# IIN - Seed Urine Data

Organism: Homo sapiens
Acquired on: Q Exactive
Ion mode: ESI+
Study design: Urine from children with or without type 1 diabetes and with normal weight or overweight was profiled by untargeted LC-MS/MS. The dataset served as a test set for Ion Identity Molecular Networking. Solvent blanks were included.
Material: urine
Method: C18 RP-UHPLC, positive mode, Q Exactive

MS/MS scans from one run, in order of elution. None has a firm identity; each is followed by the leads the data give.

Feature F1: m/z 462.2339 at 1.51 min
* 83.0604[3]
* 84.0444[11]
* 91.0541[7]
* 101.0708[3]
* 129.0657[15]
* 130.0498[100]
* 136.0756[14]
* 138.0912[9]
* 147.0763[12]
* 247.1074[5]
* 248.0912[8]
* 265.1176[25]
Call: Ranked ion formulas (unconfirmed): C22H32N5O6+ (score 0.54, explains 92%). Top candidate: [M+H]+ of C22H31N5O6. If C22H32N5O6+: fragment formulas: 265.1176 C13H17N2O4+, 248.0912 C13H14NO4+, 247.1074 C13H15N2O3+, 147.0763 C5H11N2O3+, 138.0912 C8H12NO+, 136.0756 C8H10NO+, 130.0498 C5H8NO3+, 129.0657 C5H9N2O2+, 91.0541 C7H7+, 84.0444 C4H6NO+.

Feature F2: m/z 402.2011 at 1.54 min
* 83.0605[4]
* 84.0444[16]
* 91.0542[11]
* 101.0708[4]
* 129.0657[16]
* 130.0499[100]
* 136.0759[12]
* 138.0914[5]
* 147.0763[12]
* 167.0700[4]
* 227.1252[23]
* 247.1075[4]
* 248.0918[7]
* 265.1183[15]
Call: Tentative composition C21H28N3O5+. (p = 0.61).
Annotated peaks: m/z 265.1183 C13H17N2O4+ loss of C8H11NO | m/z 248.0918 C13H14NO4+ loss of C8H14N2O | m/z 147.0763 C5H11N2O3+ | m/z 138.0914 C8H12NO+ | m/z 136.0759 C8H10NO+ | m/z 130.0499 C5H8NO3+ | m/z 129.0657 C5H9N2O2+ | m/z 101.0708 C4H9N2O+ | m/z 91.0542 C7H7+ | m/z 84.0444 C4H6NO+
Chance of each structure for C21H24N2O5 [M+NH4]+: CC(C)(OC(=O)NC(CCC(N)=O)C(=O)O)c1ccc(-c2ccccc2)cc1 (0.13) | not listed (0.87)

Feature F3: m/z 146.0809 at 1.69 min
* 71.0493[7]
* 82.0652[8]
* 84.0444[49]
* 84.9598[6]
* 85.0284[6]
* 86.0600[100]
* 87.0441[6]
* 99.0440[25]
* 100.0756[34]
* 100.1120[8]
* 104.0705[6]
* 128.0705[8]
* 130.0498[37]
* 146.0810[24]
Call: Likely 4-acetamidobutanoate, CC(=O)NCCCC(=O)O (C6H11NO3, [M+H]+). Likely class: Carboxylic acids and derivatives. (p = 0.78).
Annotated peaks: m/z 146.0810 C6H12NO3+ precursor | m/z 130.0498 C5H8NO3+ loss of CH4 | m/z 128.0705 C6H10NO2+ loss of H2O | m/z 104.0705 C4H10NO2+ loss of C2H2O | m/z 100.0756 C5H10NO+ loss of CH2O2 | m/z 99.0440 C5H7O2+ loss of CH5NO | m/z 87.0441 C4H7O2+ from *CCCC(=O)O | m/z 86.0600 C4H8NO+ from *CCNC(C)=O | m/z 85.0284 C4H5O2+ loss of C2H7NO | m/z 84.0444 C4H6NO+ loss of C2H6O2 | m/z 82.0652 C5H8N+ loss of CH2O2 + H2O | m/z 71.0493 C4H7O+ loss of C2H5NO2
Chance of each structure for C6H11NO3 [M+H]+: 4-acetamidobutanoate, CC(=O)NCCCC(=O)O (0.78) | not listed (0.22)

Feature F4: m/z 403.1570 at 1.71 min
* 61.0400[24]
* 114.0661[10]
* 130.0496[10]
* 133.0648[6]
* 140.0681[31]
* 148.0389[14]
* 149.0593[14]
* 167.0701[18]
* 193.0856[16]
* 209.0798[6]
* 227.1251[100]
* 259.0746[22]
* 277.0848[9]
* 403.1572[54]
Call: Tentative composition C16H28NaO10+. (p = 0.68).
Annotated peaks: m/z 403.1572 C16H28NaO10+ precursor | m/z 227.1251 C10H20NaO4+ loss of C6H8O6 | m/z 209.0798 C11H13O4+ loss of C5H15NaO6 | m/z 193.0856 C11H13O3+ | m/z 167.0701 C9H11O3+ | m/z 149.0593 C9H9O2+ | m/z 133.0648 C9H9O+

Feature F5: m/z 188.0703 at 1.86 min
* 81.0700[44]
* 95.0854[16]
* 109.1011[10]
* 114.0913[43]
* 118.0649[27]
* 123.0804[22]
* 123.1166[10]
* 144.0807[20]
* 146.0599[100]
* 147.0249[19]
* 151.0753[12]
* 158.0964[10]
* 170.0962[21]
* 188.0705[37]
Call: Composition C11H10NO2+; not identified further. May be an in-source fragment.

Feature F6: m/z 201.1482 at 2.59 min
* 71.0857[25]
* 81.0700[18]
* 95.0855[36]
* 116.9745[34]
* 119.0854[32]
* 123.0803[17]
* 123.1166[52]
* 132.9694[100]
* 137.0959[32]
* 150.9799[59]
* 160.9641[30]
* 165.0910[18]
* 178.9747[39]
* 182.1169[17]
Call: Likely formula C11H20O3 ([M+H]+, ion C11H21O3+). Some main peaks are unassigned, so the spectrum may be mixed.

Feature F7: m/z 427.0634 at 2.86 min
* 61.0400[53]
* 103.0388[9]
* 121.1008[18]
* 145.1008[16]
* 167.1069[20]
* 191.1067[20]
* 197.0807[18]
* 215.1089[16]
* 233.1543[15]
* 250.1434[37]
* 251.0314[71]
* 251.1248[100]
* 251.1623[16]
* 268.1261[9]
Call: Precursor loses C6H8O6 to 251.0314. Low-mass fragments fit 167.1069 C10H15O2+, 145.1008 C11H13+, 121.1008 C9H13+, 103.0388 C4H7O3+.

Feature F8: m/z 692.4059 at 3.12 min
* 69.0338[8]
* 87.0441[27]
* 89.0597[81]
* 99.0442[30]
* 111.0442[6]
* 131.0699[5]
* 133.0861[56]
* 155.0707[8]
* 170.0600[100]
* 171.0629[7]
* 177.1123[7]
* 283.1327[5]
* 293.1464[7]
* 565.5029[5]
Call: Composition C30H62NO16+; not identified further. This scan alone may not settle the call. (p = 0.93).
Annotated peaks: m/z 283.1327 C18H19O3+ | m/z 177.1123 C8H17O4+ | m/z 170.0600 C11H8NO+ | m/z 155.0707 C8H11O3+ | m/z 133.0861 C6H13O3+ | m/z 131.0699 C6H11O3+ | m/z 111.0442 C6H7O2+ | m/z 99.0442 C5H7O2+ | m/z 89.0597 C4H9O2+ | m/z 87.0441 C4H7O2+ | m/z 69.0338 C4H5O+
